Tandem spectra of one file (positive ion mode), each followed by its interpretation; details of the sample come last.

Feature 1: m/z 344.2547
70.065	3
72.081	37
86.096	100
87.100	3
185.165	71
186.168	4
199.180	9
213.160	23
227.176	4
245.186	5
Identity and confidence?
Tentatively Val-Leu-Ile, CCC(C)C(NC(=O)C(CC(C)C)NC(=O)C(N)C(C)C)C(=O)O or a related isomer (C17H33N3O4, [M+H]+). It comes off at 2.8 min.
Possible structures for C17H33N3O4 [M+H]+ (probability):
Val-Ile-Ile, CCC(C)C(NC(=O)C(NC(=O)C(N)C(C)C)C(C)CC)C(=O)O 0.06
Val-Ile-Leu, CCC(C)C(NC(=O)C(N)C(C)C)C(=O)NC(CC(C)C)C(=O)O 0.04
Val-Leu-Ile, CCC(C)C(NC(=O)C(CC(C)C)NC(=O)C(N)C(C)C)C(=O)O 0.03
something else 0.87
Peak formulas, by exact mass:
m/z 72.081 C4H10N+
m/z 86.096 C5H12N+
m/z 185.165 C10H21N2O+ (loss of C7H13NO3)
m/z 199.180 C11H23N2O+ (loss of C6H11NO3)
m/z 213.160 C11H21N2O2+ (loss of C6H13NO2)
m/z 245.186 C12H25N2O3+ (loss of C5H9NO)

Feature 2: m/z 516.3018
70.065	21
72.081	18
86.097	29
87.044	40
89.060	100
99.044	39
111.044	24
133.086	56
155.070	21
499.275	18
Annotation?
Best ion formula, uncertain: C22H46NO12+. It comes off at 2.7 min.
Peak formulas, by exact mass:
m/z 87.044 C4H7O2+
m/z 89.060 C4H9O2+
m/z 99.044 C5H7O2+
m/z 111.044 C6H7O2+
m/z 133.086 C6H13O3+
m/z 155.070 C8H11O3+
m/z 499.275 C22H43O12+ (loss of NH3)

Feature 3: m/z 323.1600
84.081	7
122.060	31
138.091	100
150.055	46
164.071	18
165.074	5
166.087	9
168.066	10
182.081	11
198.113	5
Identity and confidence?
Best ion formula, uncertain: C16H23N2O5+. The call may need more than this one scan. It comes off at 2.8 min.
Peak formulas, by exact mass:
m/z 84.081 C5H10N+
m/z 122.060 C7H8NO+
m/z 138.091 C8H12NO+ (loss of C8H11NO4)
m/z 150.055 C8H8NO2+ (loss of C8H15NO3)
m/z 164.071 C9H10NO2+ (loss of C7H13NO3)
m/z 166.087 C9H12NO2+ (loss of C7H11NO3)
m/z 168.066 C8H10NO3+ (loss of C8H13NO2)
m/z 182.081 C9H12NO3+ (loss of C7H11NO2)
m/z 198.113 C10H16NO3+ (loss of C6H7NO2)

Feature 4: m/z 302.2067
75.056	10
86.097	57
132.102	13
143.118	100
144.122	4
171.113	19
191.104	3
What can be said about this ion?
Tentatively Gly-Leu-Ile, CCC(C)C(NC(=O)C(CC(C)C)NC(=O)CN)C(=O)O or a related isomer (C14H27N3O4, [M+H]+). It comes off at 2.6 min.
Possible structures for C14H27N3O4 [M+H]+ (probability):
Gly-Ile-Ile, CCC(C)C(NC(=O)C(NC(=O)CN)C(C)CC)C(=O)O 0.17
Gly-Leu-Ile, CCC(C)C(NC(=O)C(CC(C)C)NC(=O)CN)C(=O)O 0.05
Gly-Ile-Leu, CCC(C)C(NC(=O)CN)C(=O)NC(CC(C)C)C(=O)O 0.04
something else 0.74
Peak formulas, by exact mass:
m/z 75.056 C2H7N2O+
m/z 86.097 C5H12N+
m/z 132.102 C6H14NO2+ (loss of C8H14N2O2)
m/z 143.118 C7H15N2O+ (loss of C7H13NO3)
m/z 171.113 C8H15N2O2+ (loss of C6H13NO2)

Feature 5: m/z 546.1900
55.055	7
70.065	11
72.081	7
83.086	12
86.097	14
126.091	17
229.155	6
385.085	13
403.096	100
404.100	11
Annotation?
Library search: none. No formula scored well. By mass alone: 86.097 C5H12N+, 83.086 C6H11+, 72.081 C4H10N+, 70.065 C4H8N+, 55.055 C4H7+. It comes off at 2.8 min.

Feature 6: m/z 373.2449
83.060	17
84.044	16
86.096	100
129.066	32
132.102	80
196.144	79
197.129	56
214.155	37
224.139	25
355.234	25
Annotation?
Tentatively Gln-Leu-Ile, CCC(C)C(NC(=O)C(CC(C)C)NC(=O)C(N)CCC(N)=O)C(=O)O or a related isomer (C17H32N4O5, [M+H]+). It comes off at 2.4 min.
Possible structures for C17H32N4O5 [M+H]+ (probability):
Gln-Ile-Leu, CCC(C)C(NC(=O)C(N)CCC(N)=O)C(=O)NC(CC(C)C)C(=O)O 0.08
Gln-Leu-Ile, CCC(C)C(NC(=O)C(CC(C)C)NC(=O)C(N)CCC(N)=O)C(=O)O 0.05
Gln-Leu-Leu, CC(C)CC(NC(=O)C(CC(C)C)NC(=O)C(N)CCC(N)=O)C(=O)O 0.05
something else 0.82
Peak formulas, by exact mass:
m/z 83.060 C4H7N2+
m/z 84.044 C4H6NO+
m/z 86.096 C5H12N+
m/z 129.066 C5H9N2O2+
m/z 132.102 C6H14NO2+
m/z 196.144 C10H18N3O+ (loss of C7H15NO4)
m/z 197.129 C10H17N2O2+ (loss of C7H16N2O3)
m/z 214.155 C10H20N3O2+ (loss of C7H13NO3)
m/z 224.139 C11H18N3O2+ (loss of C6H15NO3)
m/z 355.234 C17H31N4O4+ (loss of H2O)

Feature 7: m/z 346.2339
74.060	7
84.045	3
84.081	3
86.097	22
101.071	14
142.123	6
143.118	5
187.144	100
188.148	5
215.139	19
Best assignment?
Tentatively Thr-Leu-Ile, CCC(C)C(NC(=O)C(CC(C)C)NC(=O)C(N)C(C)O)C(=O)O or a related isomer (C16H31N3O5, [M+H]+). Likely class: Polypeptides. It comes off at 2.5 min.
Possible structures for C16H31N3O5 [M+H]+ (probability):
Thr-Ile-Ile, CCC(C)C(NC(=O)C(NC(=O)C(N)C(C)O)C(C)CC)C(=O)O 0.13
Thr-Ile-Leu, CCC(C)C(NC(=O)C(N)C(C)O)C(=O)NC(CC(C)C)C(=O)O 0.07
Thr-Leu-Ile, CCC(C)C(NC(=O)C(CC(C)C)NC(=O)C(N)C(C)O)C(=O)O 0.05
something else 0.75
Peak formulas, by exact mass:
m/z 74.060 C3H8NO+
m/z 86.097 C5H12N+
m/z 101.071 C4H9N2O+
m/z 142.123 C8H16NO+
m/z 143.118 C7H15N2O+
m/z 187.144 C9H19N2O2+ (loss of C7H13NO3)
m/z 215.139 C10H19N2O3+ (loss of C6H13NO2)

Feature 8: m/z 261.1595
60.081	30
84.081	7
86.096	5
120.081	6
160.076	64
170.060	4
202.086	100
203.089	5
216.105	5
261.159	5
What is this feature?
[M]+ of C15H21N2O2, probably COC(=O)C(Cc1c[nH]c2ccccc12)[N+](C)(C)C. It comes off at 2.5 min.
Possible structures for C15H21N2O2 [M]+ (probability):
COC(=O)C(Cc1c[nH]c2ccccc12)[N+](C)(C)C 0.72
something else 0.28
Peak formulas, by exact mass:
m/z 60.081 C3H10N+ protonated trimethylamine
m/z 84.081 C5H10N+ (loss of C10H11NO2)
m/z 86.096 C5H12N+ (loss of C10H9NO2)
m/z 120.081 C8H10N+ (loss of C7H11NO2)
m/z 160.076 C10H10NO+ (loss of C5H11NO)
m/z 202.086 C12H12NO2+ from *C(Cc1c[nH]c2ccccc12)C(=O)OC
m/z 261.159 C15H21N2O2+ precursor

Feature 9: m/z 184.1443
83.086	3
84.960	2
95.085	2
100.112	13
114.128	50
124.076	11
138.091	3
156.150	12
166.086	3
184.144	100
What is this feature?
C9H18N3O+; most likely C9H17N3O as [M+H]+. No structure assigned. Likely class: Carboxylic acids and derivatives. It comes off at 2.4 min.
Possible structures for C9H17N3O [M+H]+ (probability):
CCCCCC1C(=O)N=C(N)N1C (in silico) 0.16
something else 0.84
Peak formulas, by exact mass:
m/z 83.086 C6H11+ (loss of C3H7N3O)
m/z 95.085 C7H11+ (loss of C2H7N3O)
m/z 100.112 C6H14N+ (loss of C3H4N2O)
m/z 114.128 C7H16N+ (loss of C2H2N2O)
m/z 124.076 C7H10NO+ (loss of C2H8N2)
m/z 138.091 C8H12NO+ (loss of CH6N2)
m/z 156.150 C8H18N3+ (loss of CO)
m/z 184.144 C9H18N3O+ precursor

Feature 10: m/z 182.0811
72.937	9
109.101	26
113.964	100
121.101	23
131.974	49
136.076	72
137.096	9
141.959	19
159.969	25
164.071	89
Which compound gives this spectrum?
C9H12NO3+; most likely C9H11NO3 as [M+H]+. No structure assigned. Much of the strong signal is not assigned to this ion. It comes off at 2.7 min.

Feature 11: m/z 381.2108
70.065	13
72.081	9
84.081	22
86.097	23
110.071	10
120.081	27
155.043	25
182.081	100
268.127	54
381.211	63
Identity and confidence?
C16H30N4NaO5+; most likely C16H30N4O5 as [M+Na]+. No structure assigned. This scan alone may not settle the call. It comes off at 2.6 min.
Peak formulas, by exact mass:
m/z 70.065 C4H8N+
m/z 72.081 C4H10N+
m/z 84.081 C5H10N+
m/z 86.097 C5H12N+
m/z 110.071 C5H8N3+
m/z 120.081 C8H10N+
m/z 155.043 C4H8N2NaO3+
m/z 182.081 C9H12NO3+ (loss of C7H18N3NaO2)
m/z 268.127 C10H19N3NaO4+ (loss of C6H11NO)
m/z 381.211 C16H30N4NaO5+ precursor

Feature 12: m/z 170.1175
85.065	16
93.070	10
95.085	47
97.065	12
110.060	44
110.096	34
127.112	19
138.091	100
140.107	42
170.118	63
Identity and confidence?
C9H16NO2+; most likely C9H15NO2 as [M+H]+. No structure assigned. It comes off at 2.5 min.
Peak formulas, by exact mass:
m/z 85.065 C5H9O+ (loss of C4H7NO)
m/z 93.070 C7H9+ (loss of C2H7NO2)
m/z 95.085 C7H11+ (loss of C2H5NO2)
m/z 97.065 C6H9O+ (loss of C3H7NO)
m/z 110.060 C6H8NO+ (loss of C3H8O)
m/z 110.096 C7H12N+ (loss of C2H4O2)
m/z 127.112 C8H15O+ (loss of HNCO)
m/z 138.091 C8H12NO+ (loss of CH4O)
m/z 140.107 C8H14NO+ (loss of CH2O)
m/z 170.118 C9H16NO2+ precursor

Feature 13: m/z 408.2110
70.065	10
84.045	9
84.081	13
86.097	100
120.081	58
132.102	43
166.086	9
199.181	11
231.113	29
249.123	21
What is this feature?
Tentatively Glu-Ile-Phe, CCC(C)C(NC(=O)C(N)CCC(=O)O)C(=O)NC(Cc1ccccc1)C(=O)O or a related isomer (C20H29N3O6, [M+H]+). It comes off at 2.8 min.
Possible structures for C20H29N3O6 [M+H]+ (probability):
Glu-Phe-Ile, CCC(C)C(NC(=O)C(Cc1ccccc1)NC(=O)C(N)CCC(=O)O)C(=O)O 0.10
Glu-Ile-Phe, CCC(C)C(NC(=O)C(N)CCC(=O)O)C(=O)NC(Cc1ccccc1)C(=O)O 0.07
something else 0.83
Peak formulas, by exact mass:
m/z 70.065 C4H8N+
m/z 84.045 C4H6NO+
m/z 84.081 C5H10N+
m/z 86.097 C5H12N+
m/z 120.081 C8H10N+
m/z 132.102 C6H14NO2+
m/z 166.086 C9H12NO2+
m/z 199.181 C11H23N2O+
m/z 231.113 C13H15N2O2+ (loss of C7H15NO4)
m/z 249.123 C13H17N2O3+ (loss of C7H13NO3)

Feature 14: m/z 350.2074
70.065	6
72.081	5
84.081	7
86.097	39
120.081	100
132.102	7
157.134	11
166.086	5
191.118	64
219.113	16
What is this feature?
Tentatively Ala-Phe-Ile, CCC(C)C(NC(=O)C(Cc1ccccc1)NC(=O)C(C)N)C(=O)O or a related isomer (C18H27N3O4, [M+H]+). It comes off at 2.9 min.
Possible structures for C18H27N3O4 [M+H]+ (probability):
Ala-Phe-Leu, CC(C)CC(NC(=O)C(Cc1ccccc1)NC(=O)C(C)N)C(=O)O 0.16
Ala-Phe-Ile, CCC(C)C(NC(=O)C(Cc1ccccc1)NC(=O)C(C)N)C(=O)O 0.12
something else 0.72
Peak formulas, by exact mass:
m/z 70.065 C4H8N+
m/z 72.081 C4H10N+
m/z 84.081 C5H10N+
m/z 86.097 C5H12N+
m/z 120.081 C8H10N+
m/z 132.102 C6H14NO2+
m/z 157.134 C8H17N2O+ (loss of C10H11NO3)
m/z 166.086 C9H12NO2+ (loss of C9H16N2O2)
m/z 191.118 C11H15N2O+ (loss of C7H13NO3)
m/z 219.113 C12H15N2O2+ (loss of C6H13NO2)

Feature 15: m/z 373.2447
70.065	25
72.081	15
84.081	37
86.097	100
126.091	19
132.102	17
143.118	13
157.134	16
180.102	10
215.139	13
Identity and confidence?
C17H33N4O5+; most likely C17H32N4O5 as [M+H]+. No structure assigned. It comes off at 2.8 min.
Peak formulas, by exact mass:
m/z 70.065 C4H8N+
m/z 72.081 C4H10N+
m/z 84.081 C5H10N+
m/z 86.097 C5H12N+
m/z 126.091 C7H12NO+
m/z 132.102 C6H14NO2+
m/z 143.118 C7H15N2O+
m/z 157.134 C8H17N2O+
m/z 180.102 C10H14NO2+ (loss of C7H19N3O3)
m/z 215.139 C10H19N2O3+ (loss of C7H14N2O2)

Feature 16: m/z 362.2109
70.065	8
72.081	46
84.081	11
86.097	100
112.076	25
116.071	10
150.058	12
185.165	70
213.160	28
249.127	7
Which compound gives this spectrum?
C16H32N3O4S+; most likely C16H31N3O4S as [M+H]+. No structure assigned. Likely class: Polypeptides. It comes off at 2.4 min.
Possible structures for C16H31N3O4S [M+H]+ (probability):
Ile-Val-Met, CCC(C)C(N)C(=O)NC(C(=O)NC(CCSC)C(=O)O)C(C)C 0.19
Leu-Val-Met, CSCCC(NC(=O)C(NC(=O)C(N)CC(C)C)C(C)C)C(=O)O 0.05
Val-Ile-Met, CCC(C)C(NC(=O)C(N)C(C)C)C(=O)NC(CCSC)C(=O)O 0.04
something else 0.72
Peak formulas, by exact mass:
m/z 70.065 C4H8N+
m/z 72.081 C4H10N+
m/z 84.081 C5H10N+
m/z 86.097 C5H12N+
m/z 112.076 C6H10NO+
m/z 116.071 C5H10NO2+
m/z 150.058 C5H12NO2S+
m/z 185.165 C10H21N2O+ (loss of C6H11NO3S)
m/z 213.160 C11H21N2O2+ (loss of C5H11NO2S)
m/z 249.127 C10H21N2O3S+ (loss of C6H11NO)

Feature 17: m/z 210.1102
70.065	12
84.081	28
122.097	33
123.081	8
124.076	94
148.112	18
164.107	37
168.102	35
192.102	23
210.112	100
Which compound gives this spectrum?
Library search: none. No formula scored well. By mass alone: 84.081 C5H10N+, 70.065 C4H8N+. Commonly read as 84.081 (lysine or pipecolate immonium), though other structures fit. It comes off at 2.5 min.

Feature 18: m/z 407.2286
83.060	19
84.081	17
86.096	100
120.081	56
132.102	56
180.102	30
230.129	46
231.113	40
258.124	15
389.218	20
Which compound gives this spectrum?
Tentatively Gln-Leu-Phe, CC(C)CC(NC(=O)C(N)CCC(N)=O)C(=O)NC(Cc1ccccc1)C(=O)O or a related isomer (C20H30N4O5, [M+H]+). It comes off at 2.9 min.
Possible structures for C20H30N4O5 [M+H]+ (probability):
Gln-Leu-Phe, CC(C)CC(NC(=O)C(N)CCC(N)=O)C(=O)NC(Cc1ccccc1)C(=O)O 0.21
Gln-Ile-Phe, CCC(C)C(NC(=O)C(N)CCC(N)=O)C(=O)NC(Cc1ccccc1)C(=O)O 0.07
something else 0.72
Peak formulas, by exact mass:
m/z 83.060 C4H7N2+
m/z 84.081 C5H10N+
m/z 86.096 C5H12N+
m/z 120.081 C8H10N+
m/z 132.102 C6H14NO2+
m/z 180.102 C10H14NO2+
m/z 230.129 C13H16N3O+ (loss of C7H15NO4)
m/z 231.113 C13H15N2O2+ (loss of C7H16N2O3)
m/z 258.124 C14H16N3O2+ (loss of C6H15NO3)
m/z 389.218 C20H29N4O4+ (loss of H2O)

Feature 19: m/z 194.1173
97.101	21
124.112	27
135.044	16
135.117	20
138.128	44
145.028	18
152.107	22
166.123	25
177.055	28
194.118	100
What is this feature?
The ion is C11H16NO2+. This scan alone may not settle the call. It comes off at 2.9 min.
Peak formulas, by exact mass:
m/z 97.101 C7H13+ (loss of C4H3NO2)
m/z 124.112 C8H14N+ (loss of C3H2O2)
m/z 135.044 C8H7O2+ (loss of C3H9N)
m/z 135.117 C10H15+ (loss of CHNO2)
m/z 138.128 C9H16N+ (loss of C2O2)
m/z 152.107 C9H14NO+ (loss of C2H2O)
m/z 166.123 C10H16NO+ (loss of CO)
m/z 194.118 C11H16NO2+ precursor

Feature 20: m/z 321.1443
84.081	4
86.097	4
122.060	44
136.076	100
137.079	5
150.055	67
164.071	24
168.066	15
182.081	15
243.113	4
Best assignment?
C16H21N2O5+; most likely C16H20N2O5 as [M+H]+. No structure assigned. This scan alone may not settle the call. It comes off at 2.7 min.
Possible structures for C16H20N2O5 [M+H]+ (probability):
CC(=O)NC(Cc1ccc(O)cc1)C(=O)N1CCCC1C(=O)O (in silico) 0.05
O=C(O)C(Cc1ccccc1)NCC(=O)N1CCCC1C(=O)O (in silico) 0.05
Z-ala-pro-oh, CC(NC(=O)OCc1ccccc1)C(=O)N1CCCC1C(=O)O 0.03
something else 0.87
Peak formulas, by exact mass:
m/z 122.060 C7H8NO+ (loss of C9H13NO4)
m/z 136.076 C8H10NO+ (loss of C8H11NO4)
m/z 150.055 C8H8NO2+ (loss of C8H13NO3)
m/z 164.071 C9H10NO2+ (loss of C7H11NO3)
m/z 168.066 C8H10NO3+ (loss of C8H11NO2)
m/z 182.081 C9H12NO3+ (loss of C7H9NO2)
m/z 243.113 C14H15N2O2+ (loss of C2H6O3)

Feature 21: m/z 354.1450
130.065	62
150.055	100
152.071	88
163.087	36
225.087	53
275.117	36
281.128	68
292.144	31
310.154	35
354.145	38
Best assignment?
[M+H]+ of C19H19N3O4; best candidate, uncertain: Cc1ncc(CO)c(C2NC(C(=O)O)Cc3c2[nH]c2ccccc32)c1O. It comes off at 2.5 min.
Possible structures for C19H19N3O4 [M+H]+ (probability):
Cc1ncc(CO)c(C2NC(C(=O)O)Cc3c2[nH]c2ccccc32)c1O 0.51
something else 0.49
Peak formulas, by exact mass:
m/z 130.065 C9H8N+
m/z 150.055 C8H8NO2+
m/z 152.071 C8H10NO2+
m/z 163.087 C9H11N2O+ (loss of C10H9NO3)
m/z 225.087 C10H13N2O4+ (loss of C9H7N)
m/z 275.117 C18H15N2O+ (loss of CH5NO3)
m/z 281.128 C17H17N2O2+ (loss of C2H3NO2)
m/z 292.144 C18H18N3O+ (loss of CH2O3)
m/z 310.154 C18H20N3O2+ (loss of CO2)
m/z 354.145 C19H20N3O4+ precursor

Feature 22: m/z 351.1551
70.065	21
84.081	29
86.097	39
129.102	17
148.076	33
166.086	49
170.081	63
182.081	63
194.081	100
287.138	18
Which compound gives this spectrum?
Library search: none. Formula candidates: C17H23N2O6+ (97% of fragment height). Neutral losses: CH2O2 + H2O to 287.138, C8H13NO5 to 148.076. By mass alone: 86.097 C5H12N+, 84.081 C5H10N+, 70.065 C4H8N+. Commonly read as 86.097 (leucine or isoleucine immonium), 84.081 (lysine or pipecolate immonium), 70.065 (proline immonium), though other structures fit. It comes off at 2.6 min.

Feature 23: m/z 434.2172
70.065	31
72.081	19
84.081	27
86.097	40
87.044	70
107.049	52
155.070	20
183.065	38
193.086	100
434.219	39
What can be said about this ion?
Best ion formula, uncertain: C23H32NO7+. It comes off at 2.7 min.
Peak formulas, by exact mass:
m/z 70.065 C4H8N+
m/z 72.081 C4H10N+
m/z 84.081 C5H10N+
m/z 86.097 C5H12N+
m/z 87.044 C4H7O2+
m/z 107.049 C7H7O+
m/z 155.070 C8H11O3+
m/z 183.065 C9H11O4+
m/z 193.086 C11H13O3+
m/z 434.219 C23H32NO7+ precursor

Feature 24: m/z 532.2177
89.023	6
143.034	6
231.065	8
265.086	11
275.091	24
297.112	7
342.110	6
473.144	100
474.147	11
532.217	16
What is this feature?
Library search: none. Formula candidates: C27H34NO10+ (94% of fragment height); C28H38NO5S2+ (94% of fragment height). If right, neutral C27H30O10, [M+NH4]+. If C27H34NO10+: fragment formulas: 473.144 C24H25O10+, 297.112 C18H17O4+, 275.091 C15H15O5+, 265.086 C17H13O3+, 231.065 C13H11O4+, 143.034 C6H7O4+, 89.023 C3H5O3+. Neutral losses: C3H9N to 473.144. It comes off at 2.6 min.

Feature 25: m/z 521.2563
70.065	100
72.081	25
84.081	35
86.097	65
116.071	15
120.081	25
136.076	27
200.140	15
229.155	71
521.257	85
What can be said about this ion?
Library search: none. No formula scored well. By mass alone: 120.081 C8H10N+, 116.071 C5H10NO2+, 86.097 C5H12N+, 84.081 C5H10N+, 72.081 C4H10N+, 70.065 C4H8N+. Commonly read as 120.081 (phenylalanine immonium), 86.097 (leucine or isoleucine immonium), 84.081 (lysine or pipecolate immonium), though other structures fit. It comes off at 2.8 min.

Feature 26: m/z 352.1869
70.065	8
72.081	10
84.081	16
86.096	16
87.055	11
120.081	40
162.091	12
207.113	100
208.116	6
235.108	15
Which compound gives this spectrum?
[M+H]+ of C17H25N3O5; probably Ser-Phe-Val, CC(C)C(NC(=O)C(Cc1ccccc1)NC(=O)C(N)CO)C(=O)O or a near isomer. Likely class: Carboxylic acids and derivatives. It comes off at 2.4 min.
Possible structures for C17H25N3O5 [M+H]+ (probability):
Ser-Phe-Val, CC(C)C(NC(=O)C(Cc1ccccc1)NC(=O)C(N)CO)C(=O)O 0.73
Phe-Ser-Val, CC(C)C(NC(=O)C(CO)NC(=O)C(N)Cc1ccccc1)C(=O)O 0.03
something else 0.24
Peak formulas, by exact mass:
m/z 70.065 C4H8N+
m/z 72.081 C4H10N+
m/z 84.081 C5H10N+
m/z 86.096 C5H12N+
m/z 87.055 C3H7N2O+
m/z 120.081 C8H10N+
m/z 162.091 C10H12NO+ (loss of C7H14N2O4)
m/z 207.113 C11H15N2O2+ (loss of C6H11NO3)
m/z 235.108 C12H15N2O3+ (loss of C5H11NO2)

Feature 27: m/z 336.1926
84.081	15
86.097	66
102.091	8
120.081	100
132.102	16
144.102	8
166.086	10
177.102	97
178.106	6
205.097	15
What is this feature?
Tentatively Leu-Gly-Phe, CC(C)CC(N)C(=O)NCC(=O)NC(Cc1ccccc1)C(=O)O or a related isomer (C17H25N3O4, [M+H]+). It comes off at 2.8 min.
Possible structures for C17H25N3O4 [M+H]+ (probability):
Leu-Gly-Phe, CC(C)CC(N)C(=O)NCC(=O)NC(Cc1ccccc1)C(=O)O 0.14
Ile-Gly-Phe, CCC(C)C(N)C(=O)NCC(=O)NC(Cc1ccccc1)C(=O)O 0.06
Gly-Leu-Phe, CC(C)CC(NC(=O)CN)C(=O)NC(Cc1ccccc1)C(=O)O 0.05
something else 0.75
Peak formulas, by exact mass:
m/z 84.081 C5H10N+
m/z 86.097 C5H12N+
m/z 102.091 C5H12NO+
m/z 120.081 C8H10N+
m/z 132.102 C6H14NO2+
m/z 144.102 C7H14NO2+ (loss of C10H12N2O2)
m/z 166.086 C9H12NO2+ (loss of C8H14N2O2)
m/z 177.102 C10H13N2O+ (loss of C7H13NO3)
m/z 205.097 C11H13N2O2+ (loss of C6H13NO2)

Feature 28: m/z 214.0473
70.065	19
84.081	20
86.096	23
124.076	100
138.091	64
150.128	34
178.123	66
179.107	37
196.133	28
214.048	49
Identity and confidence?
Best ion formula, uncertain: C10H9NNaO3+. The call may need more than this one scan. Much of the strong signal is not assigned to this ion. It comes off at 2.3 min.

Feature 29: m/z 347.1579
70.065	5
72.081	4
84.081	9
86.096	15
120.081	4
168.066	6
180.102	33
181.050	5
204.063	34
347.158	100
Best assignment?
Best ion formula, uncertain: C18H23N2O5+. This scan alone may not settle the call. It comes off at 2.8 min.
Peak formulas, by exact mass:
m/z 70.065 C4H8N+
m/z 72.081 C4H10N+
m/z 84.081 C5H10N+
m/z 86.096 C5H12N+
m/z 120.081 C8H10N+
m/z 168.066 C8H10NO3+ (loss of C10H13NO2)
m/z 180.102 C10H14NO2+ (loss of C8H9NO3)
m/z 181.050 C9H9O4+ (loss of C9H14N2O)
m/z 347.158 C18H23N2O5+ precursor

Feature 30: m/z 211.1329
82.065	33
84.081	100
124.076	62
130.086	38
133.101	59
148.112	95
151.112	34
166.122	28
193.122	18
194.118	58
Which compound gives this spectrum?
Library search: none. No formula scored well. Neutral losses: H2O to 193.122, C2H4O2 to 151.112. By mass alone: 148.112 C10H14N+, 133.101 C10H13+. It comes off at 2.5 min.

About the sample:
Organism: Homo sapiens
MS platform: Q Exactive
Sample: method: C18 RP UHPLC positive, Q Exactive; material: stool; treatment: stored dry (no buffer)
Data set: Neurogerm Core buffer-stored samples.
Tags: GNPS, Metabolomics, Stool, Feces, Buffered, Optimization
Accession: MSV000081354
